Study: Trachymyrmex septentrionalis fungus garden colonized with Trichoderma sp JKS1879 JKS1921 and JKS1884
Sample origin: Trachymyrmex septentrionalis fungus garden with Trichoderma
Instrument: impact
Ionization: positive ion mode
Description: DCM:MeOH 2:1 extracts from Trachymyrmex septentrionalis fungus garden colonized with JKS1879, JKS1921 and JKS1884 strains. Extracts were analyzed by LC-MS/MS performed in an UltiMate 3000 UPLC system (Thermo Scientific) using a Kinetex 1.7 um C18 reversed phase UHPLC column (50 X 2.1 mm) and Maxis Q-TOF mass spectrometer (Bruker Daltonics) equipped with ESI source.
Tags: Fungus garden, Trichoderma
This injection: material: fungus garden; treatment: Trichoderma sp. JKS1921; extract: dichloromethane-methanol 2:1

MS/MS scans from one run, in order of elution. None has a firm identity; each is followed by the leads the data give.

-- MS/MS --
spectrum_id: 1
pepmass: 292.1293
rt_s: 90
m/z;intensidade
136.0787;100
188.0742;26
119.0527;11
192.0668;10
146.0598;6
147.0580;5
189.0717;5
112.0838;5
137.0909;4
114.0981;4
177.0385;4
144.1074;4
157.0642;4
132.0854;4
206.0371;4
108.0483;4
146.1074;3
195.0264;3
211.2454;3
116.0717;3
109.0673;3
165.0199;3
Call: Ion formula C14H18N3O4+; adduct and structure open. This scan alone may not settle the call. Much of the strong signal is not assigned to this ion.

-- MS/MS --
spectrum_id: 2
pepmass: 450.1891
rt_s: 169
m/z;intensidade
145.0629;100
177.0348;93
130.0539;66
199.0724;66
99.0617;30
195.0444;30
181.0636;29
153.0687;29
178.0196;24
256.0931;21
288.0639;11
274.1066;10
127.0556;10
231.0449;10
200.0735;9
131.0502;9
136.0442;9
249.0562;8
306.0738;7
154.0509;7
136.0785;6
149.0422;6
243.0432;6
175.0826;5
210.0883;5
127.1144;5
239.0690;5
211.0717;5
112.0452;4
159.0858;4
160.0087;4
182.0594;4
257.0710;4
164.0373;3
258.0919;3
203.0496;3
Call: C18H32N3O8S+; most likely C18H31N3O8S as [M+H]+. No structure assigned. Likely class: Carboxylic acids and derivatives. Estimated probability 0.99.
Peak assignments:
  127.0556 = C10H7+
  130.0539 = C8H6N2+•
  131.0502 = C9H7O+
  136.0442 = C4H10NO2S+
  136.0785 = C5H14NOS+
  149.0422 = C9H9S+
  154.0509 = C7H8NO3+
  159.0858 = C8H15OS+
  178.0196 = C8H6N2OS+•
  181.0636 = C11H7N3+•
  199.0724 = C8H11N2O4+
  210.0883 = C9H12N3O3+
  211.0717 = C9H11N2O4+
  239.0690 = C10H11N2O5+
  249.0562 = C8H13N2O5S+

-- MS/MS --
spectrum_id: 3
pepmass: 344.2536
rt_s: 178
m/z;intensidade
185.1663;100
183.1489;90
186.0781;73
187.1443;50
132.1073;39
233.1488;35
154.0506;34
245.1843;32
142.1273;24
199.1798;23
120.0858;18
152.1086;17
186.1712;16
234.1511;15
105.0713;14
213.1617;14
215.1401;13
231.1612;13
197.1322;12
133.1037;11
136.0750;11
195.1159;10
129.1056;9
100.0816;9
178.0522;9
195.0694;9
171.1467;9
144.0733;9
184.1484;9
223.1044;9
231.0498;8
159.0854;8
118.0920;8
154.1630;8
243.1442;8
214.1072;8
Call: Tentative composition C17H34N3O4+. Estimated probability 0.85.
Candidates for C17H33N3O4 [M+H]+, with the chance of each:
  Val-Ile-Leu, CCC(C)C(NC(=O)C(N)C(C)C)C(=O)NC(CC(C)C)C(=O)O (0.04)
  Val-Ile-Ile, CCC(C)C(NC(=O)C(NC(=O)C(N)C(C)C)C(C)CC)C(=O)O (0.04)
  Leu-Val-Ile, CCC(C)C(NC(=O)C(NC(=O)C(N)CC(C)C)C(C)C)C(=O)O (0.03)
  Val-Leu-Ile, CCC(C)C(NC(=O)C(CC(C)C)NC(=O)C(N)C(C)C)C(=O)O (0.03)
  something else (0.86)
Peak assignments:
  105.0713 = C8H9+
  152.1086 = C9H14NO+ (loss of C8H20N2O3)
  154.0506 = C7H8NO3+ (loss of C10H26N2O)
  178.0522 = C9H8NO3+ (loss of C8H26N2O)
  183.1489 = C10H19N2O+ (loss of C7H15NO3)
  185.1663 = C10H21N2O+ (loss of C7H13NO3)
  186.0781 = C8H12NO4+ (loss of C9H22N2)
  187.1443 = C9H19N2O2+ (loss of C8H15NO2)
  197.1322 = C15H17+ (loss of C2H17N3O4)
  213.1617 = C11H21N2O2+ (loss of C6H13NO2)
  214.1072 = C10H16NO4+ (loss of C7H18N2)
  215.1401 = C10H19N2O3+ (loss of C7H15NO)
  231.1612 = C12H23O4+ (loss of C5H11N3)

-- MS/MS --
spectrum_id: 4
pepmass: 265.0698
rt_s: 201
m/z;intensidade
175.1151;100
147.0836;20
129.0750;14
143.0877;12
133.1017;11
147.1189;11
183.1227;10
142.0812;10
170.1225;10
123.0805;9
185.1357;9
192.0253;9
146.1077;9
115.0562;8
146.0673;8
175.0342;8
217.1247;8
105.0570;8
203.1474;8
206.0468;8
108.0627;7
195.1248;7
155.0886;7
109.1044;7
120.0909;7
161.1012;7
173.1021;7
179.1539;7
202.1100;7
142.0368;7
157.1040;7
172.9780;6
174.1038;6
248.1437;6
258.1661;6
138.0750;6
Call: Ion formula C12H10N4NaO2+; adduct and structure open. Another ion of the same compound would help confirm this. Much of the strong signal is not assigned to this ion.

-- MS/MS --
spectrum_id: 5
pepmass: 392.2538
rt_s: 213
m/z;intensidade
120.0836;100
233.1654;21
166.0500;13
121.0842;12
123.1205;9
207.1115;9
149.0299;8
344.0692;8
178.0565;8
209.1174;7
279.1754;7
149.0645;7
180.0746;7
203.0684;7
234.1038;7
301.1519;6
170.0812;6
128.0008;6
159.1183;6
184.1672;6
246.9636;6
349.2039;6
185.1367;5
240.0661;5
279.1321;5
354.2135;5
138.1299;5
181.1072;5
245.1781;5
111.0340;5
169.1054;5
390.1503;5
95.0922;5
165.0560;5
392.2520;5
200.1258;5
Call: Tentative composition C21H34N3O4+. Much of the strong signal is not assigned to this ion.

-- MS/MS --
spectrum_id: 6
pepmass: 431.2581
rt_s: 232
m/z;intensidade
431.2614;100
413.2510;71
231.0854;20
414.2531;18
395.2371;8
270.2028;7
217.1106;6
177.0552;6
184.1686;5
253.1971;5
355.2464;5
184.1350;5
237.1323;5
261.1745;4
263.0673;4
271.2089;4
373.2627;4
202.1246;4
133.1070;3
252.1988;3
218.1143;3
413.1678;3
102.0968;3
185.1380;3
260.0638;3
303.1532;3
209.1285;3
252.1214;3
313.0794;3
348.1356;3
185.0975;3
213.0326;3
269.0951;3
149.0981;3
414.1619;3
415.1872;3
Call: C20H40NaO8+; most likely C20H40O8 as [M+Na]+. No structure assigned. This scan alone may not settle the call. Estimated probability 0.77.
Peak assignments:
  177.0552 = C10H9O3+
  185.0975 = C13H13O+
  231.0854 = C8H16NaO6+
  271.2089 = C19H27O+ (loss of CH13NaO7)
  355.2464 = C18H36NaO5+ (loss of C2H4O3)
  373.2627 = C20H37O6+ (loss of H3NaO2)
  413.2510 = C20H38NaO7+ (loss of H2O)
  431.2614 = precursor

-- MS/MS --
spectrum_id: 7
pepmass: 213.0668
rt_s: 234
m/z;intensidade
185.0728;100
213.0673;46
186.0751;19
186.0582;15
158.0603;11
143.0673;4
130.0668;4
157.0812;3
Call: Likely 2-Amino-3H-phenoxazin-3-one, Nc1cc2nc3ccccc3oc-2cc1=O (C12H8N2O2, [M+H]+). Likely class: Benzoxazines. This scan alone may not settle the call. Estimated probability 0.84.
Candidates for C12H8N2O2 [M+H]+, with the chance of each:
  2-Amino-3H-phenoxazin-3-one, Nc1cc2nc3ccccc3oc-2cc1=O (0.84)
  something else (0.16)
Peak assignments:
  158.0603 = C10H8NO+ (loss of C2HNO)
  185.0728 = C11H9N2O+ (loss of CO)
  213.0673 = precursor

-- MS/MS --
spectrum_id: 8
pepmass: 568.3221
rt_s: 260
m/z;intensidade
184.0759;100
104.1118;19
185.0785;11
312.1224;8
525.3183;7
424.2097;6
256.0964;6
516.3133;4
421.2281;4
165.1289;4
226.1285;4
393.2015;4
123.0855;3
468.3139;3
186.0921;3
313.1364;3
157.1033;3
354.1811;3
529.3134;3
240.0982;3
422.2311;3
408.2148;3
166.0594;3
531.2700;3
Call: C26H51NO10P+; most likely C26H50NO10P as [M+H]+. No structure assigned. Likely class: Glycerophospholipids. This scan alone may not settle the call. Estimated probability 0.75.
Peak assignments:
  184.0759 = C12H10NO+
  424.2097 = C18H35NO8P+ (loss of C8H16O2)
  525.3183 = C25H50O9P+ (loss of HNCO)

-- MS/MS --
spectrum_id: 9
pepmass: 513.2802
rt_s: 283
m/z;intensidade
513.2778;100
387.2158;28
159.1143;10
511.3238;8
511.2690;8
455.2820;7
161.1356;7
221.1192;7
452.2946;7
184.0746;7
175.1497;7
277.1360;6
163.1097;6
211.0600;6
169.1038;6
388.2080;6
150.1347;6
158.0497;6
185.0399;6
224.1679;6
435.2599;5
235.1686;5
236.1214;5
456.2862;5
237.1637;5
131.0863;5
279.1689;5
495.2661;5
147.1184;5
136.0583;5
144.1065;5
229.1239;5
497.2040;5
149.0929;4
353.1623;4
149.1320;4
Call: By mass alone: 147.1184 C11H15+, 131.0863 C10H11+. Formula: undetermined. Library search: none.

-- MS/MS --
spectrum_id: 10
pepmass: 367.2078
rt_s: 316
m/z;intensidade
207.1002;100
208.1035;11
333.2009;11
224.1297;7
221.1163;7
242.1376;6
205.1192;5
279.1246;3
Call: Tentatively the lipid FA 18:2;O4 (C18H32O6, [M+Na]+). This scan alone may not settle the call. Estimated probability 0.50.
Peak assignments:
  207.1002 = C10H16NaO3+ (loss of C8H16O3)
  221.1163 = C11H18NaO3+ (loss of C7H14O3)

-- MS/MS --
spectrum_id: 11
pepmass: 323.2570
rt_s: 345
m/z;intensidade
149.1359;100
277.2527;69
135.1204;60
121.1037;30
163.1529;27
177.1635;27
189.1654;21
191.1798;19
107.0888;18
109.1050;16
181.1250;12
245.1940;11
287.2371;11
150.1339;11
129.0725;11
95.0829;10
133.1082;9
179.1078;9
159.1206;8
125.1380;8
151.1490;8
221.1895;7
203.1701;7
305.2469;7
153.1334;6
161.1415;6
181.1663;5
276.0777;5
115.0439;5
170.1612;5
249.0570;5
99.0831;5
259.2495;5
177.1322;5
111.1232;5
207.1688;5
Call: Losses from the precursor: 2 H2O to 287.2371, CH2O2 to 277.2527. By mass alone: 161.1415 C6H17N4O+, 151.1490 C11H19+. Formula: undetermined. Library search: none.

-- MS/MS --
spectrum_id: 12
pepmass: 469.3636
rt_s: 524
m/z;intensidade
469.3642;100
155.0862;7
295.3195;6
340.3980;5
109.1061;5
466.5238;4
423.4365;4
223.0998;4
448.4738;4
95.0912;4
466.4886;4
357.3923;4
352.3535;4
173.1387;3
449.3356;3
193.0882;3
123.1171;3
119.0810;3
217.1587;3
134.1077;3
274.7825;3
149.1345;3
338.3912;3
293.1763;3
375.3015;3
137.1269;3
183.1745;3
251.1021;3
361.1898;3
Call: Ion formula C29H50NaO3+; adduct and structure open. Another ion of the same compound would help confirm this.

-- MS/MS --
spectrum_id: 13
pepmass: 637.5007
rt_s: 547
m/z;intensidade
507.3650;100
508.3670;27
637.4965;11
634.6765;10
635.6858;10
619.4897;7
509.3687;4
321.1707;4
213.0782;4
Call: Tentative formulas, best first: C33H69N2O9+ 0.09. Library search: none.

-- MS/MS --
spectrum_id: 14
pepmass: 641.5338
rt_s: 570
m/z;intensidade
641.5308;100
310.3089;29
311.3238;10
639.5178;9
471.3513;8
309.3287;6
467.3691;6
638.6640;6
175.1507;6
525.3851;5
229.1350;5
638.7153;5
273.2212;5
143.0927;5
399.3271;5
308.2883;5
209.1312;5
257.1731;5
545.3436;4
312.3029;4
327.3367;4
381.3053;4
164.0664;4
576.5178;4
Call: Tentative composition C36H74NaO7+. Another ion of the same compound would help confirm this.

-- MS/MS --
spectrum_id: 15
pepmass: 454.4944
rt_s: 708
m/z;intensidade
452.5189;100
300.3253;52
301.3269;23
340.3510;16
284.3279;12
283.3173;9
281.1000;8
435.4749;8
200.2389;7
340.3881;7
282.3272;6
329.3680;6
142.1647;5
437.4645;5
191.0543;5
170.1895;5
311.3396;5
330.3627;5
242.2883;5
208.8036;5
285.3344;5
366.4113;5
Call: Tentative composition C30H64NO+. This scan alone may not settle the call. Much of the strong signal is not assigned to this ion.
